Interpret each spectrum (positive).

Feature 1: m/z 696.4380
89.0593 = 999 C4H9O2+; 133.0856 = 918 C6H13O3+; 177.1119 = 216 C8H17O4+; 87.0437 = 152 C4H7O2+; 107.0699 = 86 C4H11O3+; 131.0701 = 65 C6H11O3+; 175.0962 = 44 C8H15O4+; 130.0865 = 31; 117.0910 = 31
-> [M+NH4]+ of C30H62O16, probably HO-PEG15-OH, OCCOCCOCCOCCOCCOCCOCCOCCOCCOCCOCCOCCOCCOCCOCCO. Confidence 0.89. RT = 4.4 min.
Possible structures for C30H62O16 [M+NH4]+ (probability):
HO-PEG15-OH, OCCOCCOCCOCCOCCOCCOCCOCCOCCOCCOCCOCCOCCOCCOCCO: 89%
something else: 11%

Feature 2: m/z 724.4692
89.0592 = 999 C4H9O2+; 133.0855 = 958 C6H13O3+; 177.1118 = 194 C8H17O4+; 87.0439 = 109 C4H7O2+; 107.0699 = 67 C4H11O3+; 131.0702 = 60 C6H11O3+; 175.0947 = 47; 513.8849 = 34
-> Ion formula probably C32H70NO16+. Confidence 0.59. RT = 4.4 min.
Possible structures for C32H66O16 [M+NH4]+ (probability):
OCCOCCOCCOCCOCCOCCOCCOCCCCOCCOCCOCCOCCOCCOCCOCCO (in silico): 11%
CCOCCOCCOCCOCCOCCOCCOCCOCCOCCOCCOCCOCCOCCOCCOCCO: 4%
something else: 85%

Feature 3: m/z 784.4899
133.0854 = 999 C6H13O3+; 89.0592 = 967 C4H9O2+; 177.1116 = 305 C8H17O4+; 87.0436 = 233 C4H7O2+; 184.0726 = 94; 107.0698 = 80 C4H11O3+; 175.0965 = 67 C8H15O4+; 302.2079 = 56; 335.1116 = 44 C17H19O7+; 231.0996 = 44; 379.0977 = 41; 216.8986 = 41; 210.0295 = 40; 437.2331 = 40; 734.0254 = 39; 362.1980 = 38; 117.1386 = 38; 506.9405 = 37
-> [M+NH4]+ of C34H70O18, probably HO-PEG17-OH, OCCOCCOCCOCCOCCOCCOCCOCCOCCOCCOCCOCCOCCOCCOCCOCCOCCO. Likely class: Organooxygen compounds. Confidence 0.84. RT = 4.7 min.
Possible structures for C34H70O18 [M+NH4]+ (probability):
HO-PEG17-OH, OCCOCCOCCOCCOCCOCCOCCOCCOCCOCCOCCOCCOCCOCCOCCOCCOCCO: 84%
something else: 16%

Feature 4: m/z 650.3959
87.0436 = 999 C4H7O2+; 89.0593 = 315 C4H9O2+; 133.0856 = 311 C6H13O3+; 131.0700 = 91 C6H11O3+; 177.1117 = 57 C8H17O4+
-> [M+NH4]+ of C28H56O15, probably CC(=O)OCCOCCOCCOCCOCCOCCOCCOCCOCCOCCOCCOCCOCCO. Likely class: Carboxylic acids and derivatives. Confidence 0.75. RT = 4.9 min.
Possible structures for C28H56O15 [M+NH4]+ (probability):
CC(=O)OCCOCCOCCOCCOCCOCCOCCOCCOCCOCCOCCOCCOCCO: 75%
something else: 25%

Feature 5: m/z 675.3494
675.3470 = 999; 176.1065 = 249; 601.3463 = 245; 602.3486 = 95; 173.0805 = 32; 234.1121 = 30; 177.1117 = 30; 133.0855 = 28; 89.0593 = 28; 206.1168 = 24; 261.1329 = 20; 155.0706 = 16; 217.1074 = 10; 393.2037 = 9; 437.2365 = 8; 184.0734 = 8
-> Precursor loses C2H2O3 to 601.3463. Small ions: 173.0805 C8H13O4+, 133.0855 C6H13O3+, 89.0593 C4H9O2+. RT = 5.0 min

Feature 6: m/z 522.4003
342.3359 = 999 C21H44NO2+; 324.3254 = 891 C21H42NO+; 360.3465 = 720 C21H46NO3+; 343.3392 = 397; 325.3288 = 356; 361.3499 = 292; 522.3980 = 51 precursor; 468.3667 = 49 C27H50NO5+ (loss of 3 H2O); 450.3575 = 47 C27H48NO4+ (loss of H8O4); 294.3148 = 42 C20H40N+; 306.3151 = 39; 85.0281 = 34; 451.3614 = 30
-> A weak lead: HexSPB 21:0;O3, C27H55NO8, [M+H]+. Confidence 0.71. RT = 5.0 min

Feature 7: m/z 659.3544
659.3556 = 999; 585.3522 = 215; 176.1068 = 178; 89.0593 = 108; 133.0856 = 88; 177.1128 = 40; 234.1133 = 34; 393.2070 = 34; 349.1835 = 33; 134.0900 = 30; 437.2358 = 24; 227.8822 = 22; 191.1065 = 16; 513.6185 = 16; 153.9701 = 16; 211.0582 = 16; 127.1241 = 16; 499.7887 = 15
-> Precursor loses C2H2O3 to 585.3522. Small ions: 133.0856 C6H13O3+, 89.0593 C4H9O2+. RT = 5.3 min

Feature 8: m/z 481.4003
481.3997 = 999 precursor; 140.1433 = 646 C9H18N+; 342.2639 = 150 C19H36NO4+; 58.0649 = 103 C3H8N+; 141.1467 = 84; 123.1167 = 49 C9H15+; 343.2673 = 46; 84.0805 = 22
-> C28H53N2O4+; most likely C28H52N2O4 as [M+H]+. No structure assigned. Likely class: Fatty Acyls. Confidence 0.99. RT = 5.4 min.
Possible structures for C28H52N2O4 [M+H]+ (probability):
Bis(2,2,6,6-tetramethyl-4-piperidyl)sebacate, CC1(C)CC(OC(=O)CCCCCCCCC(=O)OC2CC(C)(C)NC(C)(C)C2)CC(C)(C)N1: 30%
CCCCCCCC(C(=O)OC1CC(C)(C)NC(C)(C)C1)C(=O)OC1CC(C)(C)NC(C)(C)C1: 4%
something else: 66%

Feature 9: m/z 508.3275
508.3270 = 999 precursor; 490.3161 = 762 C28H44NO6+ (loss of H2O); 491.3194 = 243; 434.3262 = 165 C26H44NO4+ (loss of C2H2O3); 110.0962 = 137 C7H12N+; 472.3056 = 104 C28H42NO5+ (loss of 2 H2O); 435.3294 = 44; 473.3086 = 35; 416.3155 = 25
-> C28H46NO7+; most likely C28H45NO7 as [M+H]+. No structure assigned. Confidence 0.82. RT = 5.5 min

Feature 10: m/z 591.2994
591.2979 = 999 precursor; 437.2353 = 652 C18H38NaO10+; 438.2387 = 135
-> C26H48NaO13+; most likely C26H48O13 as [M+Na]+. No structure assigned. This ion alone may not settle the call. Confidence 0.73. RT = 5.7 min

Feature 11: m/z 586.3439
133.0857 = 999 C6H13O3+; 89.0594 = 833 C4H9O2+; 177.1118 = 209 C8H17O4+; 199.0971 = 102; 87.0443 = 89 C4H7O2+; 175.0962 = 79 C8H15O4+; 293.2787 = 62; 550.3550 = 59; 75.9690 = 48; 266.3357 = 43; 222.7987 = 42; 86.9473 = 41; 141.0580 = 41; 580.0831 = 40; 212.8639 = 40; 92.1171 = 39; 80.9785 = 38; 381.2086 = 37
-> C26H52NO13+; most likely C26H48O13 as [M+NH4]+. No structure assigned. Confidence 0.77. RT = 5.7 min

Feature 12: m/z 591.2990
591.2976 = 999 precursor; 437.2357 = 507 C18H38NaO10+; 89.0593 = 424 C4H9O2+; 133.0854 = 340 C6H13O3+; 147.1014 = 103 C7H15O3+; 103.0750 = 71 C5H11O2+; 87.0438 = 63 C4H7O2+; 134.0892 = 49; 177.1114 = 46 C8H17O4+; 148.1049 = 37; 135.0799 = 36 C9H11O+; 555.2037 = 34; 59.0493 = 32 C3H7O+; 107.0702 = 32 C4H11O3+; 349.1825 = 30 C14H30NaO8+; 121.0653 = 29 C8H9O+; 206.1184 = 26; 368.7262 = 21
-> C26H48NaO13+; most likely C26H48O13 as [M+Na]+. No structure assigned. This ion alone may not settle the call. Confidence 0.73. RT = 5.7 min

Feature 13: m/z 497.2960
215.1276 = 999 C11H19O4+; 259.1536 = 170 C13H23O5+; 303.1798 = 115 C15H27O6+; 89.0595 = 105 C4H9O2+; 305.1564 = 97; 385.1230 = 86; 259.2221 = 47; 479.9969 = 40; 451.1138 = 38; 251.8173 = 38; 212.8778 = 38; 300.1723 = 36; 231.0661 = 36; 54.0351 = 34; 436.8573 = 34; 115.8733 = 34; 85.0285 = 34; 487.5101 = 34
-> C23H45O11+; most likely C23H44O11 as [M+H]+. No structure assigned. This scan alone may not settle the call. Confidence 0.70. RT = 5.8 min.
Possible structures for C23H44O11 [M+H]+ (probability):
C#CCOCCOCCOCCOCCOCCOCCOCCOCCOCCOCCO: 20%
something else: 80%

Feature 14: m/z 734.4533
215.1274 = 999 C11H19O4+; 259.1536 = 225 C13H23O5+; 303.1797 = 154 C15H27O6+; 89.0593 = 129 C4H9O2+; 133.0856 = 117 C6H13O3+; 347.2064 = 46 C17H31O7+; 241.1428 = 43 C13H21O4+
-> C33H68NO16+; most likely C33H64O16 as [M+NH4]+. No structure assigned. Confidence 0.87. RT = 6.2 min

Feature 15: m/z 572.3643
229.1429 = 999 C12H21O4+; 273.1689 = 183 C14H25O5+; 317.1949 = 134; 133.0856 = 94 C6H13O3+; 89.0593 = 84 C4H9O2+; 361.2213 = 40; 129.0905 = 32
-> [M+NH4]+ of C26H50O12; best candidate, uncertain: O=C(CCCCCCCCC(=O)OCCOCCOCCOCCO)OCCOCCOCCOCCO. Confidence 0.67. RT = 6.5 min.
Possible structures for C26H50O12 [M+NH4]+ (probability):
O=C(CCCCCCCCC(=O)OCCOCCOCCOCCO)OCCOCCOCCOCCO: 67%
something else: 33%

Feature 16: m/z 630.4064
199.1323 = 999 C11H19O3+; 133.0854 = 101 C6H13O3+; 89.0593 = 82 C4H9O2+; 401.9824 = 63; 370.8040 = 47; 288.0063 = 41; 271.7931 = 40; 196.2319 = 39; 225.9941 = 39; 63.0935 = 38; 371.7592 = 38; 125.8787 = 37; 214.8680 = 36; 256.2861 = 36
-> C29H60NO13+; most likely C29H56O13 as [M+NH4]+. No structure assigned. This scan alone may not settle the call. Confidence 0.80. RT = 6.6 min

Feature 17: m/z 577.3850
577.3839 = 999 precursor; 559.3731 = 207 C32H51N2O6+ (loss of H2O); 560.3765 = 70; 437.3000 = 49 C24H41N2O5+; 170.1536 = 37 C10H20NO+; 541.3624 = 19 C32H49N2O5+ (loss of 2 H2O); 461.3365 = 15 C27H45N2O4+; 438.3033 = 14
-> Ion formula probably C32H53N2O7+. Confidence 0.66. RT = 6.9 min

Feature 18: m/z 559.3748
559.3737 = 999 precursor; 541.3633 = 273 C32H49N2O5+ (loss of H2O); 542.3666 = 110; 523.3536 = 12; 543.3708 = 11
-> Ion formula probably C32H51N2O6+. Confidence 0.57. RT = 6.9 min.
Possible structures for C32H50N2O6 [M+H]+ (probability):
CC1CC(C)CC(C)C(O)C(C#N)=CC=CCC(C2CCCC2C(=O)N2CCOCC2)OC(=O)CC(O)C(C)C1: 12%
CC1(C)CC(C(CC(=O)O)NC(=O)CON=C2C=C3CCC4C(CCC5(C)C4CCC5(C)O)C3(C)CC2)CCO1: 4%
something else: 84%

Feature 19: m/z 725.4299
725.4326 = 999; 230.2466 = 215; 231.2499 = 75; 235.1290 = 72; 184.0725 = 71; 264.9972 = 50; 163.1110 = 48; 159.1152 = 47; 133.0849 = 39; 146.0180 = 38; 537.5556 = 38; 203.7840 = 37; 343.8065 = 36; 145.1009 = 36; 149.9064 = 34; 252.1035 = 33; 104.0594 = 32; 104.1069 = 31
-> Small ions: 163.1110 C11H15O+, 145.1009 C11H13+, 104.1069 C5H14NO+. RT = 7.5 min

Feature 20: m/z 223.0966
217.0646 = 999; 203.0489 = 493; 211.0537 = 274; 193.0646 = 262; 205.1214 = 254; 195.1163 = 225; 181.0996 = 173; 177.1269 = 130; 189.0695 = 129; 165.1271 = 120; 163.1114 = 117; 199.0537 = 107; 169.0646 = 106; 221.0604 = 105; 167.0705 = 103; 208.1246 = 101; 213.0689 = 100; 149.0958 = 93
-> Ion formula C12H15O4+; adduct and structure open. This scan alone may not settle the call. RT = 7.8 min

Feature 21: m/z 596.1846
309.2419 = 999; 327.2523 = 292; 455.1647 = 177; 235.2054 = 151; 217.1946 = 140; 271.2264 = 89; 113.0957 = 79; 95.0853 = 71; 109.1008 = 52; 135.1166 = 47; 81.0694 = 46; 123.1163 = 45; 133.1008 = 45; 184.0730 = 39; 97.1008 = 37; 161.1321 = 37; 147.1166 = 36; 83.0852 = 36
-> Precursor loses C2H8NO4P to 455.1647. Small ions: 113.0957 C7H13O+, 109.1008 C8H13+, 95.0853 C7H11+. RT = 7.9 min

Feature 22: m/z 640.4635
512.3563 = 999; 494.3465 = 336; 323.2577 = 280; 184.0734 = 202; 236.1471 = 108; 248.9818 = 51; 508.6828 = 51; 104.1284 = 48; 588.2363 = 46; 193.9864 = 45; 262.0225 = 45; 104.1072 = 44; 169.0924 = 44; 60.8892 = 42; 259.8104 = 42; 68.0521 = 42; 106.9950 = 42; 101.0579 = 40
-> Ion formula probably C32H66NO11+. This ion alone may not settle the call. RT = 8.3 min

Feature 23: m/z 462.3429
462.3418 = 999 precursor; 104.1066 = 400 C5H14NO+; 132.1016 = 127 C6H14NO2+; 105.1098 = 13
-> [M+H]+ of C24H47NO7; a weak lead is LDGCC 14:0, CCCCCCCCCCCCCC(=O)OCC(O)COC(OCC[N+](C)(C)C)C(=O)[O-] or something close to it. Confidence 0.63. RT = 8.8 min.
Possible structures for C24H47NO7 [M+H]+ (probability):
LDGCC 14:0, CCCCCCCCCCCCCC(=O)OCC(O)COC(OCC[N+](C)(C)C)C(=O)[O-]: 63%
something else: 37%

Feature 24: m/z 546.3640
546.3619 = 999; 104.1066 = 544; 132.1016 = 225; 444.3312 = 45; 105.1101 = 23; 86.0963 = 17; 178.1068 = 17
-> Ranked ion formulas (unconfirmed): C28H52NO9+ 0.82. If C28H52NO9+: peaks explained: 444.3312 C24H46NO6+, 132.1016 C6H14NO2+, 104.1066 C5H14NO+. RT = 9.0 min

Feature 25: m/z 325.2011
237.1117 = 999 C13H17O4+ (loss of C5H12O); 209.1168 = 465 C12H17O3+; 269.1378 = 143 C14H21O5+ (loss of C4H8); 238.1150 = 93; 210.1201 = 42; 293.1742 = 40; 251.1269 = 31
-> C18H29O5+; most likely C18H28O5 as [M+H]+. No structure assigned. Confidence 0.82. RT = 9.1 min

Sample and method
Source given for the study: environmental samples
Instrument: LTQ Orbitrap Elite
Study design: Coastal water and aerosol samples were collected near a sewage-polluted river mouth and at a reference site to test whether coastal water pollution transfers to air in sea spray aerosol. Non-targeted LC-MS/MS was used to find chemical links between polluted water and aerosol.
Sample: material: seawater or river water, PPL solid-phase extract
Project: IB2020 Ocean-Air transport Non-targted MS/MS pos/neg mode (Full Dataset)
